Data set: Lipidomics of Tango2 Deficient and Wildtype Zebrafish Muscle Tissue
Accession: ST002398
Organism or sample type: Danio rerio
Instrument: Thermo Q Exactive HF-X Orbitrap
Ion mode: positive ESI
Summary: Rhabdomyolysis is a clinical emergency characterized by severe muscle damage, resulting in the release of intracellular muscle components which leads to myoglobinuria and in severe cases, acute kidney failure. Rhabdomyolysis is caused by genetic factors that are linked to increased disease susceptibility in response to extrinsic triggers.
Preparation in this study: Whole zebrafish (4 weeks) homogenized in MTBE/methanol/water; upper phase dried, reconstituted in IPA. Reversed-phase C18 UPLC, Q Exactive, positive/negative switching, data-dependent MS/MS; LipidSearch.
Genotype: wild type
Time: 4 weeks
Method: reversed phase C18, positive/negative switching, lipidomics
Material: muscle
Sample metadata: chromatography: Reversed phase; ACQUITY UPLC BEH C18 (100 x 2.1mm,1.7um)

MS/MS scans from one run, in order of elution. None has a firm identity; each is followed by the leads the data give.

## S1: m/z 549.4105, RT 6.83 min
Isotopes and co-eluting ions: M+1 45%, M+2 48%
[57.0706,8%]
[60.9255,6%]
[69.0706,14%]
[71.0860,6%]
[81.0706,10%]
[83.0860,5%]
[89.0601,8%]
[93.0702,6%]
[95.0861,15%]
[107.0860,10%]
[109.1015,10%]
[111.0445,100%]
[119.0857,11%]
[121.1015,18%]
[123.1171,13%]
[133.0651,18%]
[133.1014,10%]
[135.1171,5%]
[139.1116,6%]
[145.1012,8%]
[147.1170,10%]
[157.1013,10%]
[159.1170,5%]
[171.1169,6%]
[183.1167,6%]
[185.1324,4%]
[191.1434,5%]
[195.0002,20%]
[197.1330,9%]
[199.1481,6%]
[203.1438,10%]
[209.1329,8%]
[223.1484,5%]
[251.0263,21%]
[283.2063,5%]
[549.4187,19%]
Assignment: Low-mass fragments fit 171.1169 C13H15+, 159.1170 C12H15+, 157.1013 C12H13+, 147.1170 C11H15+, 145.1012 C11H13+, 135.1171 C10H15+, 133.1014 C10H13+, 123.1171 C9H15+, 121.1015 C9H13+, 119.0857 C9H11+, 111.0445 C6H7O2+, 109.1015 C8H13+, 107.0860 C8H11+, 95.0861 C7H11+, 93.0702 C7H9+, 89.0601 C4H9O2+, 81.0706 C6H9+, 71.0860 C5H11+, 69.0706 C5H9+, 57.0706 C4H9+. Ranked ion formulas (unconfirmed): C31H62ClO3S+ (score 0.09, explains 100%). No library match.

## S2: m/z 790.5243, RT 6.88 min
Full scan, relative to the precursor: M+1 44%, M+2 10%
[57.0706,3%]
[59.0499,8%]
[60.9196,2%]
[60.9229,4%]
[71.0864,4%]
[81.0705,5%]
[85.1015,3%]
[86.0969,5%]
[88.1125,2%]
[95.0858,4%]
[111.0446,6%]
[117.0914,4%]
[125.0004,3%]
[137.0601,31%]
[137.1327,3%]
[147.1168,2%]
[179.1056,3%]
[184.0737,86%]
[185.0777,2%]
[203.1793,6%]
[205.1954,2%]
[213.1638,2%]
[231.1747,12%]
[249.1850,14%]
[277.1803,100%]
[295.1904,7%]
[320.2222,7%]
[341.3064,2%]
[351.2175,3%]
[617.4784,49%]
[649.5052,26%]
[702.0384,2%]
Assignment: Ion formula probably C41H77NO11P+. Confidence 0.74.
Assigned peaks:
59.0499 = C3H7O+
81.0705 = C6H9+
86.0969 = C5H12N+
111.0446 = C6H7O2+
137.0601 = C8H9O2+
184.0737 = C5H15NO4P+
231.1747 = C16H23O+
277.1803 = C17H25O3+
320.2222 = C19H30NO3+
617.4784 = C38H65O6+
649.5052 = C39H69O7+

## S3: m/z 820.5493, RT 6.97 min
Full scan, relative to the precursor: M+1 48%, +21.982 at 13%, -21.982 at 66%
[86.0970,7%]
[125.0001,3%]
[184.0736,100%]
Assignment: Likely the lipid PC 38:7;O (C46H78NO9P, [M+H]+). Confidence 0.89.
Assigned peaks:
86.0970 = C5H12N+
184.0736 = C5H15NO4P+

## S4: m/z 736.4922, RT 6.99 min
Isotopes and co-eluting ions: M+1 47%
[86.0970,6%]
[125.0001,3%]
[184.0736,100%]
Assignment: Ion formula probably C41H71NO8P+. Class: Glycerophospholipids. Confidence 0.82.
Assigned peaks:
86.0970 = C5H12N+
184.0736 = C5H15NO4P+

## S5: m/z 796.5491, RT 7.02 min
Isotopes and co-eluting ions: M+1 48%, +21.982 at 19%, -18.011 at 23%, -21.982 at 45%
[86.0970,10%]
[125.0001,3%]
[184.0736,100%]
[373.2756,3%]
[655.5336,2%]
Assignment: Likely formula C44H78NO9P ([M+H]+, ion C44H79NO9P+). Class: Glycerophospholipids. Confidence 0.79.
Assigned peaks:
86.0970 = C5H12N+
184.0736 = C5H15NO4P+

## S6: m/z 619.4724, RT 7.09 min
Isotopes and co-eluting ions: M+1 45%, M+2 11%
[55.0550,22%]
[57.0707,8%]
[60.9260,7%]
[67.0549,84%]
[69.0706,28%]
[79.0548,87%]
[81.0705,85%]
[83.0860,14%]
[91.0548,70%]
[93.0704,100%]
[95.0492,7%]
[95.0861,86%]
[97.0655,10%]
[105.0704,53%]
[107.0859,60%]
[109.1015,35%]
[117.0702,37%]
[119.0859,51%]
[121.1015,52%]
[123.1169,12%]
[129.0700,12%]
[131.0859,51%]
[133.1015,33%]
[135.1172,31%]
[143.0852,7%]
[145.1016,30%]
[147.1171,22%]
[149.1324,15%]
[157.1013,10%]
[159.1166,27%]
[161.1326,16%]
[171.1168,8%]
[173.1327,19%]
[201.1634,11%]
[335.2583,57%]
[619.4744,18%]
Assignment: Ion formula probably C41H63O4+.
Assigned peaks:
55.0550 = C4H7+
57.0707 = C4H9+
67.0549 = C5H7+
69.0706 = C5H9+
79.0548 = C6H7+
81.0705 = C6H9+
83.0860 = C6H11+
91.0548 = C7H7+
93.0704 = C7H9+
95.0492 = C6H7O+
95.0861 = C7H11+
97.0655 = C6H9O+
105.0704 = C8H9+
107.0859 = C8H11+
109.1015 = C8H13+
117.0702 = C9H9+
119.0859 = C9H11+
121.1015 = C9H13+
123.1169 = C9H15+
129.0700 = C10H9+
131.0859 = C10H11+
133.1015 = C10H13+
135.1172 = C10H15+
145.1016 = C11H13+
147.1171 = C11H15+
149.1324 = C11H17+
157.1013 = C12H13+
159.1166 = C12H15+
161.1326 = C12H17+
171.1168 = C13H15+
173.1327 = C13H17+
335.2583 = C21H35O3+
619.4744 = C41H63O4+ (precursor)

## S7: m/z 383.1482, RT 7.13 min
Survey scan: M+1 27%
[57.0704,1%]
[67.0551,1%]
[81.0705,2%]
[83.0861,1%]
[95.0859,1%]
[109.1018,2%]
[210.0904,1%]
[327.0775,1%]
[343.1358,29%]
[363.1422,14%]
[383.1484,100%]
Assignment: Mass differences fit HF to 363.1422. Low-mass fragments fit 109.1018 C8H13+, 81.0705 C6H9+. No confident formula. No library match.

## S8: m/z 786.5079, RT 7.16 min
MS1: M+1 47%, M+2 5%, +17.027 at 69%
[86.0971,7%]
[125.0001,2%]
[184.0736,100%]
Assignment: Ion formula probably C45H73NO8P+.
Assigned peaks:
86.0971 = C5H12N+
184.0736 = C5H15NO4P+

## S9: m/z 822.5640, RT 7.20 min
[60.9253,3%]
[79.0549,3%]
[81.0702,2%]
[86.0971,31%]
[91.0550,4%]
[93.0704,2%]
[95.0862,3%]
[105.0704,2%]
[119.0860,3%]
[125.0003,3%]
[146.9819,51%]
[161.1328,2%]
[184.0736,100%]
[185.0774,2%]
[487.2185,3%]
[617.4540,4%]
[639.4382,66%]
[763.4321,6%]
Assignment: A weak lead: PC 38:6;O, C46H80NO9P, [M+H]+. This spectrum alone may not be enough to confirm it. Confidence 0.59. The spectrum may be mixed.
Assigned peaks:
86.0971 = C5H12N+
184.0736 = C5H15NO4P+

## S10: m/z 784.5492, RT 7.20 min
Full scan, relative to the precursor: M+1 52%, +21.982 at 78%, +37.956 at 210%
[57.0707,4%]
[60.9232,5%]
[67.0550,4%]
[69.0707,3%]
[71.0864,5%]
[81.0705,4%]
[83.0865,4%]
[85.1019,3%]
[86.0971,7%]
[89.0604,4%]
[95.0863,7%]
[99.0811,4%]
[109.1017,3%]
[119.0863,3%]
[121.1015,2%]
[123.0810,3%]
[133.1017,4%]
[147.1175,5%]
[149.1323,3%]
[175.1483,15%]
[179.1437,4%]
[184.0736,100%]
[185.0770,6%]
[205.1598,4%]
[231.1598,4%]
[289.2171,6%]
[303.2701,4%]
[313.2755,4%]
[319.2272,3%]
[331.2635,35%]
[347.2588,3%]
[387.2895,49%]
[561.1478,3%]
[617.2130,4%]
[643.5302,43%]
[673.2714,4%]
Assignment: Ion formula probably C43H79NO9P+. Confidence 0.78.
Assigned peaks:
57.0707 = C4H9+
71.0864 = C5H11+
86.0971 = C5H12N+
95.0863 = C7H11+
99.0811 = C6H11O+
147.1175 = C11H15+
175.1483 = C13H19+
184.0736 = C5H15NO4P+
205.1598 = C14H21O+
289.2171 = C19H29O2+
313.2755 = C19H37O3+
331.2635 = C22H35O2+
643.5302 = C41H71O5+

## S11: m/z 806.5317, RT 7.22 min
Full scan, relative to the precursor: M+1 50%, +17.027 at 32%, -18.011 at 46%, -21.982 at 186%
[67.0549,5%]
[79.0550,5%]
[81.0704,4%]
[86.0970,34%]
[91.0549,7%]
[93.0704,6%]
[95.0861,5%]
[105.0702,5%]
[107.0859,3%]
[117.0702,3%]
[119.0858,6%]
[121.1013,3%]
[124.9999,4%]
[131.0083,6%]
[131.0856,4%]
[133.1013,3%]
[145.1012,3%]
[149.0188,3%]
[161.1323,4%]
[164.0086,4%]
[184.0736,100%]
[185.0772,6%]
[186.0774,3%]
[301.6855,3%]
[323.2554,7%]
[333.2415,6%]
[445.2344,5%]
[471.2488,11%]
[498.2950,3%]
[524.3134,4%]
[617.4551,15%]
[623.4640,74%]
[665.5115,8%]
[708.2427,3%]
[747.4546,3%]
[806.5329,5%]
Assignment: Ion formula probably C43H78NNaO9P+. Confidence 0.51.
Assigned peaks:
67.0549 = C5H7+
79.0550 = C6H7+
81.0704 = C6H9+
86.0970 = C5H12N+
91.0549 = C7H7+
93.0704 = C7H9+
95.0861 = C7H11+
105.0702 = C8H9+
119.0858 = C9H11+
161.1323 = C12H17+
333.2415 = C19H34NaO3+
445.2344 = C20H39NaO7P+
623.4640 = C40H64O3P+
806.5329 = C43H78NNaO9P+ (precursor)

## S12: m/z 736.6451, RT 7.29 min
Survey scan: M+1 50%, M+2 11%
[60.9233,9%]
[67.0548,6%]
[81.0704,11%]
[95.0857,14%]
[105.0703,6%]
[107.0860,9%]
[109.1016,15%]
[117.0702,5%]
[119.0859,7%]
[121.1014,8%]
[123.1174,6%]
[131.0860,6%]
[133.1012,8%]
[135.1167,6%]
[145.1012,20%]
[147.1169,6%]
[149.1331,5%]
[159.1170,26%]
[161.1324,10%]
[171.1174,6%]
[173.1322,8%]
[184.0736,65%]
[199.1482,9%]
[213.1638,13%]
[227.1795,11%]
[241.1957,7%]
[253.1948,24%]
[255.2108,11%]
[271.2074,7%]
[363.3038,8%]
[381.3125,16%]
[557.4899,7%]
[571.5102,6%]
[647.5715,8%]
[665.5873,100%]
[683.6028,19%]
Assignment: Low-mass fragments fit 171.1174 C13H15+, 159.1170 C12H15+, 149.1331 C11H17+, 147.1169 C11H15+, 145.1012 C11H13+, 133.1012 C10H13+, 131.0860 C10H11+, 123.1174 C9H15+, 121.1014 C9H13+, 119.0859 C9H11+, 117.0702 C9H9+, 109.1016 C8H13+, 107.0860 C8H11+, 105.0703 C8H9+, 95.0857 C7H11+, 81.0704 C6H9+, 67.0548 C5H7+. No confident formula. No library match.

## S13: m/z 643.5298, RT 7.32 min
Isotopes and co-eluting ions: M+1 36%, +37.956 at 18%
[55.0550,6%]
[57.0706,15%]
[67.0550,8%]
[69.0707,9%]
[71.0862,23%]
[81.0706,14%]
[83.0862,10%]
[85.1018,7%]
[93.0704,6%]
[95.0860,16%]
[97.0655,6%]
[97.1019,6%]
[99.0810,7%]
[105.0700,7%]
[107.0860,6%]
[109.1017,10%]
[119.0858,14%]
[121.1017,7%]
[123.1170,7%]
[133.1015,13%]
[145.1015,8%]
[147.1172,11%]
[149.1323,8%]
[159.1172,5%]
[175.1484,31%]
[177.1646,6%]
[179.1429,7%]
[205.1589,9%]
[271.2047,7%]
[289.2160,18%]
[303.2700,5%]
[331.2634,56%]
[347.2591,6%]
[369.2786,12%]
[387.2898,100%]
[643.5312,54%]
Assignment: Ion formula probably C41H71O5+. Confidence 0.55.
Assigned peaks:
55.0550 = C4H7+
57.0706 = C4H9+
67.0550 = C5H7+
69.0707 = C5H9+
71.0862 = C5H11+
81.0706 = C6H9+
83.0862 = C6H11+
85.1018 = C6H13+
93.0704 = C7H9+
95.0860 = C7H11+
97.0655 = C6H9O+
97.1019 = C7H13+
99.0810 = C6H11O+
105.0700 = C8H9+
107.0860 = C8H11+
109.1017 = C8H13+
119.0858 = C9H11+
121.1017 = C9H13+
123.1170 = C9H15+
133.1015 = C10H13+
145.1015 = C11H13+
147.1172 = C11H15+
149.1323 = C11H17+
159.1172 = C12H15+
175.1484 = C13H19+
177.1646 = C13H21+
179.1429 = C12H19O+
205.1589 = C14H21O+
303.2700 = C21H35O+
331.2634 = C22H35O2+
347.2591 = C22H35O3+
387.2898 = C25H39O3+
643.5312 = C41H71O5+ (precursor)

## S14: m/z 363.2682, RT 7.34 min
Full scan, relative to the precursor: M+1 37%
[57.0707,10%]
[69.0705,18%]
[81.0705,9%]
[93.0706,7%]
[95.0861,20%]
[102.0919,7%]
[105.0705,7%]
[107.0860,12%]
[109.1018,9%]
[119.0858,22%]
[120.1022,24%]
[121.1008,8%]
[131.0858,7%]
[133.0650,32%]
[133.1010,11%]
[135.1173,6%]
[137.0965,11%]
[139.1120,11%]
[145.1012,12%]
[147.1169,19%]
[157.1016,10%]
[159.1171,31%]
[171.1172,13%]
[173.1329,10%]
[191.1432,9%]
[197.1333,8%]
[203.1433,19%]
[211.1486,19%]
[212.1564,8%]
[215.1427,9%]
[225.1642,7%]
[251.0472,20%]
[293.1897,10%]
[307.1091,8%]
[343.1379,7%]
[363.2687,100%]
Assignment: Likely formula C26H34O ([M+H]+, ion C26H35O+). Confidence 0.80.
Possible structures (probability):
C=CC(C)=CC=CC=C(C)C=CC=C(C)C=CC1=C(C)C(=O)CCC1(C)C as [M+H]+ (in silico): 0.17
C=CC(C)=CC=CC=C(C)C=CC=C(C)C=CC12OC1(C)CC(O)CC2(C)C as [M+H-H2O]+: 0.04
other: 0.79
Assigned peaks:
57.0707 = C4H9+
69.0705 = C5H9+
81.0705 = C6H9+
93.0706 = C7H9+
95.0861 = C7H11+
105.0705 = C8H9+
107.0860 = C8H11+
109.1018 = C8H13+
119.0858 = C9H11+
121.1008 = C9H13+
131.0858 = C10H11+
133.0650 = C9H9O+
133.1010 = C10H13+
135.1173 = C10H15+
137.0965 = C9H13O+
139.1120 = C9H15O+
145.1012 = C11H13+
147.1169 = C11H15+
157.1016 = C12H13+
159.1171 = C12H15+
171.1172 = C13H15+
173.1329 = C13H17+
191.1432 = C13H19O+
197.1333 = C15H17+
203.1433 = C14H19O+
211.1486 = C16H19+
212.1564 = C16H20+•
225.1642 = C17H21+
363.2687 = C26H35O+ (precursor)

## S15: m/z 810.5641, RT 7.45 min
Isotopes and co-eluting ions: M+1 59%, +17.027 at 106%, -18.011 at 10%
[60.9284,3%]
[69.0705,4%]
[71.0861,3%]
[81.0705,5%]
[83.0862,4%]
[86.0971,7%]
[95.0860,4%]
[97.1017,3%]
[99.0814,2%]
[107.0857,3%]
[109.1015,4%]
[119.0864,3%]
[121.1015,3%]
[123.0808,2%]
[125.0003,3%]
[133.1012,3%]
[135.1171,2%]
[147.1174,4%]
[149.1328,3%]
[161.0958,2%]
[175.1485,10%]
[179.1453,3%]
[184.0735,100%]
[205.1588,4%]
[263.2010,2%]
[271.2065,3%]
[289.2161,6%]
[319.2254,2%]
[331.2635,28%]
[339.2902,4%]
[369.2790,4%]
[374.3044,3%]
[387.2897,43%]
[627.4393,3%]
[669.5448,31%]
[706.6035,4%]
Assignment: Ion formula probably C45H81NO9P+. Class: Glycerophospholipids. Confidence 0.74.
Assigned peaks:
81.0705 = C6H9+
86.0971 = C5H12N+
175.1485 = C13H19+
184.0735 = C5H15NO4P+
205.1588 = C14H21O+
331.2635 = C22H35O2+
387.2897 = C25H39O3+

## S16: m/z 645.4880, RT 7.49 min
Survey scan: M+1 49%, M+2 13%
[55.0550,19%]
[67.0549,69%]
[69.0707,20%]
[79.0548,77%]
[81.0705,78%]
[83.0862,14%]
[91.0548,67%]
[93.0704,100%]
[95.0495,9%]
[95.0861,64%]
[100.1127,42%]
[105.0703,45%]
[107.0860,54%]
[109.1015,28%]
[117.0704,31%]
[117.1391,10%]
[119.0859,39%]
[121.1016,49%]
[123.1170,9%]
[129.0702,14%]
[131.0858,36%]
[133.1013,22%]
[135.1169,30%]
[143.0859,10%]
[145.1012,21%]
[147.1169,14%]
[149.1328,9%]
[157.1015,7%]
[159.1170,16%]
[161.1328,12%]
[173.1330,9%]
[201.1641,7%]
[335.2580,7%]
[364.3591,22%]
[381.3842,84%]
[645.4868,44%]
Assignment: Low-mass fragments fit 173.1330 C13H17+, 161.1328 C12H17+, 159.1170 C12H15+, 157.1015 C12H13+, 149.1328 C11H17+, 147.1169 C11H15+, 145.1012 C11H13+, 143.0859 C11H11+, 135.1169 C10H15+, 133.1013 C10H13+, 131.0858 C10H11+, 129.0702 C10H9+, 123.1170 C9H15+, 121.1016 C9H13+, 119.0859 C9H11+, 117.1391 C6H17N2+, 117.0704 C9H9+, 109.1015 C8H13+, 107.0860 C8H11+, 105.0703 C8H9+, 100.1127 C6H14N+, 95.0861 C7H11+, 95.0495 C6H7O+, 93.0704 C7H9+, 91.0548 C7H7+, 83.0862 C6H11+, 81.0705 C6H9+, 79.0548 C6H7+, 69.0707 C5H9+, 67.0549 C5H7+, 55.0550 C4H7+. No confident formula. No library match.
